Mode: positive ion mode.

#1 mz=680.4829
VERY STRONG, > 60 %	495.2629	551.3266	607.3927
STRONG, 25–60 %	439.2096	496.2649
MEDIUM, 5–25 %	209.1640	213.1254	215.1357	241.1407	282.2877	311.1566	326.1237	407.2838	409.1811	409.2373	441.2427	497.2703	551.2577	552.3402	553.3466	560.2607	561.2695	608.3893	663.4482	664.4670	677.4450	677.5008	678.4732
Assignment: Ion formula probably C42H67NO4P+. This scan alone may not settle the call. Retention 10.0 min.

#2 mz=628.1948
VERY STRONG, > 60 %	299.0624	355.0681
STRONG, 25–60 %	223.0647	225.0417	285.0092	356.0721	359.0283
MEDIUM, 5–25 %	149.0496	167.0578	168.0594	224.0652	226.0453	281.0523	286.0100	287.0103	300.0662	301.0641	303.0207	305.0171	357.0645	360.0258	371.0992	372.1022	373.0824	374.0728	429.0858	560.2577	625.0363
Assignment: Likely siloxane background ion. Retention 10.1 min.

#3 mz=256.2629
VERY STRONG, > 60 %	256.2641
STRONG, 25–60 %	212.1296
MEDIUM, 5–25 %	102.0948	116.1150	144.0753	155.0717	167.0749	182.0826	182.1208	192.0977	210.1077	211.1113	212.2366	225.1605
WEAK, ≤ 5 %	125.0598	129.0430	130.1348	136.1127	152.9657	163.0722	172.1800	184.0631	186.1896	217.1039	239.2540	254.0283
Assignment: Ion formula probably C16H34NO+. Retention 10.1 min.

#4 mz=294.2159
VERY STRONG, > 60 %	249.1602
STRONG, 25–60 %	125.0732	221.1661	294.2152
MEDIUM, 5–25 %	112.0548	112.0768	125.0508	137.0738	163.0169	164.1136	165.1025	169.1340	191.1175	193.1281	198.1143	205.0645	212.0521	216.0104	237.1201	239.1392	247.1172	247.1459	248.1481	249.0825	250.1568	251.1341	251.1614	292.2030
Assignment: Losses from the precursor: C2H7N to 249.1602. By mass alone: 112.0768 C6H10NO+. No formula scored well. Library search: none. Retention 10.3 min.

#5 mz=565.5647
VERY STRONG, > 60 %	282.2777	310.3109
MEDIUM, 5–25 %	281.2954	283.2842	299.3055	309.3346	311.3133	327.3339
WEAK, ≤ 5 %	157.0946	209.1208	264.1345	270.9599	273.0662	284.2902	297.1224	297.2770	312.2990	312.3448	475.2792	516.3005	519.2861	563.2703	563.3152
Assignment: The ion is C36H73N2O2+. This scan alone may not settle the call. Retention 10.3 min.

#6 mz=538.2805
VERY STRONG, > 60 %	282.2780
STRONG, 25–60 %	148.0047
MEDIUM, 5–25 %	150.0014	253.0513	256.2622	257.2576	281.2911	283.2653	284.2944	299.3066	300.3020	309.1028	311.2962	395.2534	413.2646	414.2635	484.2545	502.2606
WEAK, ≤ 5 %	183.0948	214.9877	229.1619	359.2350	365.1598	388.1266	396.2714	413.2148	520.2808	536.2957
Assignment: The ion is C26H45NNaO7S+. This scan alone may not settle the call. Retention 10.4 min.

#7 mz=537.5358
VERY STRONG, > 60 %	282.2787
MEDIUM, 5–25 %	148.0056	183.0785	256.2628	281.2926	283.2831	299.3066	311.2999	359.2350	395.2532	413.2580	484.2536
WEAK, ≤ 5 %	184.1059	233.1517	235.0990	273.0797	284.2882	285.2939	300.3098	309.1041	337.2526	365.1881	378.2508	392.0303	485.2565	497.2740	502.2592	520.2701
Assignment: Likely formula C34H68N2O2 ([M+H]+, ion C34H69N2O2+). Likely class: Fatty Acyls. Retention 10.5 min.
Candidates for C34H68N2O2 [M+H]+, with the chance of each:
- 0.22 N-[2-(hexadecanoylamino)ethyl]hexadecanamide, CCCCCCCCCCCCCCCC(=O)NCCNC(=O)CCCCCCCCCCCCCCC
- 0.03 2-hexyl-N-[2-(2-hexyldecanoylamino)ethyl]decanamide, CCCCCCCCC(CCCCCC)C(=O)NCCNC(=O)C(CCCCCC)CCCCCCCC
- 0.75 something else
Assigned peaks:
- 256.2628 = C16H34NO+
- 282.2787 = C18H36NO+
- 299.3066 = C18H39N2O+

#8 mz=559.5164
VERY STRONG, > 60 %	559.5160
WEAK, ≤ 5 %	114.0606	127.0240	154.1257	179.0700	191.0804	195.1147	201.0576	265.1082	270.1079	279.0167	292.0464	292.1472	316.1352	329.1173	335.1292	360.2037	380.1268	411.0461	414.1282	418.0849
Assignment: The ion is C34H68N2NaO2+. This ion alone may not settle the call. Retention 10.6 min.

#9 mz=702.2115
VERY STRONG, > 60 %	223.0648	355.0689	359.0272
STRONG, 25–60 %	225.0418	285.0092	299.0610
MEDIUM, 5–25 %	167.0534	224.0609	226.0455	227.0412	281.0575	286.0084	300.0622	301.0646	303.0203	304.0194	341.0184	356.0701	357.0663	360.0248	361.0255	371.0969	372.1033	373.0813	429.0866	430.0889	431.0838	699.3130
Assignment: Likely siloxane background ion. Retention 10.6 min.

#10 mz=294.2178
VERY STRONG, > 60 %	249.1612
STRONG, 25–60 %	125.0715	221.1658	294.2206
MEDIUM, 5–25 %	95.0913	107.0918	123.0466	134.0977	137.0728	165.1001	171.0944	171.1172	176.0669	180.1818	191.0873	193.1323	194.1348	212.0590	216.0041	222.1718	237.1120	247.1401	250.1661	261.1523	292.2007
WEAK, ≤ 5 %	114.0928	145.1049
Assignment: Losses from the precursor: C2H7N to 249.1612. By mass alone: 171.1172 C13H15+, 134.0977 C9H12N+. No formula scored well. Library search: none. Retention 10.8 min.

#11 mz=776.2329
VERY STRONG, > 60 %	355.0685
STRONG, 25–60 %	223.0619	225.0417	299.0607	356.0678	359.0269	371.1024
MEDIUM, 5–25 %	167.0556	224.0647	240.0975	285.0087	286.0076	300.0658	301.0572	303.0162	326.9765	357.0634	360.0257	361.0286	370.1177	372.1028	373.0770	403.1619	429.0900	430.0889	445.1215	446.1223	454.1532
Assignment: Likely siloxane background ion. Retention 11.1 min.

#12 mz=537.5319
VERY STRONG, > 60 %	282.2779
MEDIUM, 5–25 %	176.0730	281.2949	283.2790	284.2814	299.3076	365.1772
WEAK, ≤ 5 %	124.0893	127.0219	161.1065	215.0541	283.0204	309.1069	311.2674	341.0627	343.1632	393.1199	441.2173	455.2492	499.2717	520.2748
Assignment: The ion is C34H69N2O2+. This scan alone may not settle the call. Retention 11.2 min.

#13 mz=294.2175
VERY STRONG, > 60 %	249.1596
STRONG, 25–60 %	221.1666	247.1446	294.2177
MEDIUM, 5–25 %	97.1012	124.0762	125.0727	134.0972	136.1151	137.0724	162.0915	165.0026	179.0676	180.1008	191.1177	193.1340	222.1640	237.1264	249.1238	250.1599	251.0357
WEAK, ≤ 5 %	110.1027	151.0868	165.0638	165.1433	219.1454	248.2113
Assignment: Ion formula probably C16H28N3O2+. Retention 11.3 min.
Assigned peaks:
- 97.1012 = C7H13+
- 124.0762 = C7H10NO+
- 134.0972 = C9H12N+
- 137.0724 = C7H9N2O+
- 151.0868 = C8H11N2O+
- 162.0915 = C10H12NO+
- 191.1177 = C11H15N2O+
- 193.1340 = C11H17N2O+
- 221.1666 = C13H21N2O+ (loss of C3H7NO)
- 248.2113 = C15H26N3+ (loss of CH2O2)
- 249.1596 = C14H21N2O2+ (loss of C2H7N)
- 294.2177 = C16H28N3O2+ (precursor)

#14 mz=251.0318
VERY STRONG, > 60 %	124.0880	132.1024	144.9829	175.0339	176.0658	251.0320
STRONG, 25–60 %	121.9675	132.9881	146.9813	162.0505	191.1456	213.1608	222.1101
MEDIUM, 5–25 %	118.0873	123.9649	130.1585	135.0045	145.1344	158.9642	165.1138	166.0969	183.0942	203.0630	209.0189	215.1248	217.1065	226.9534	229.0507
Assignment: No formula scored well. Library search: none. Retention 12.0 min.

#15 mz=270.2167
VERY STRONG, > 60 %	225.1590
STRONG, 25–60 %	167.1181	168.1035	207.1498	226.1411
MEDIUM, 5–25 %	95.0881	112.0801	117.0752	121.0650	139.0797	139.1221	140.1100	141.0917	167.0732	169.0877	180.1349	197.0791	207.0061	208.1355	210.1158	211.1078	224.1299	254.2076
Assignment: Ion formula probably C14H28N3O2+. The call may need more than this one scan. Retention 12.0 min.
Assigned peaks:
- 121.0650 = C8H9O+
- 141.0917 = C8H13O2+
- 167.1181 = C9H15N2O+
- 168.1035 = C9H14NO2+
- 207.1498 = C12H19N2O+ (loss of C2H9NO)
- 225.1590 = C12H21N2O2+ (loss of C2H7N)

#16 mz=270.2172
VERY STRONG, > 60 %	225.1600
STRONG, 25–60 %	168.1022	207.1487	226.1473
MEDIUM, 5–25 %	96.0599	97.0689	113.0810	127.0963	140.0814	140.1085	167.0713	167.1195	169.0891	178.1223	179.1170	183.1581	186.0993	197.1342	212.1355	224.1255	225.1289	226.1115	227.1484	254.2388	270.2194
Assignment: Ion formula probably C14H28N3O2+. The call may need more than this one scan. Retention 12.5 min.
Assigned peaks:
- 140.0814 = C6H10N3O+
- 168.1022 = C9H14NO2+
- 178.1223 = C11H16NO+ (loss of C3H12N2O)
- 207.1487 = C12H19N2O+ (loss of C2H9NO)
- 225.1600 = C12H21N2O2+ (loss of C2H7N)
- 270.2194 = C14H28N3O2+ (precursor)

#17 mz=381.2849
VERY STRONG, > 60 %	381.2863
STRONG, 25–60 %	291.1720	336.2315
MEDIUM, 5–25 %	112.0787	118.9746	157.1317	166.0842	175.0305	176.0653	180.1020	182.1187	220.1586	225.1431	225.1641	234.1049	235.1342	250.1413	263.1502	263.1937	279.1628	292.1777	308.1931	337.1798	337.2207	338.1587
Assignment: Ion formula probably C20H37N4O3+. This scan alone may not settle the call. Retention 12.5 min.

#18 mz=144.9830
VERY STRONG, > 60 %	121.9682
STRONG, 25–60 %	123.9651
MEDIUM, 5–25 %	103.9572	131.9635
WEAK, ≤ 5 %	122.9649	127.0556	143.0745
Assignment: Likely inorganic or metal-containing ion. Retention 13.1 min.

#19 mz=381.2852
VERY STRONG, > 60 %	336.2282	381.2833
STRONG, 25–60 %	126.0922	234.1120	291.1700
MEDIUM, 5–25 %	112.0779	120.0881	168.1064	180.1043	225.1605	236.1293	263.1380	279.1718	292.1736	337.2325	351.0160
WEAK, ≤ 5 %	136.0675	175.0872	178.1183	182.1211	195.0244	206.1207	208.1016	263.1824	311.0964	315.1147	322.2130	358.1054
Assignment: Losses from the precursor: C2H7N to 336.2282. By mass alone: 126.0922 C7H12NO+. No formula scored well. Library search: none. Retention 13.1 min.

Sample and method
Sample origin: Cutibacterium acnes
Acquired on: maXis
Sample metadata: method: C18 reversed phase, ESI positive, maXis Q-TOF; material: culture supernatant XAD16 extract; treatment: monoculture; setting: anaerobic culture; strain: KPA171202; medium: BHI liquid medium
Data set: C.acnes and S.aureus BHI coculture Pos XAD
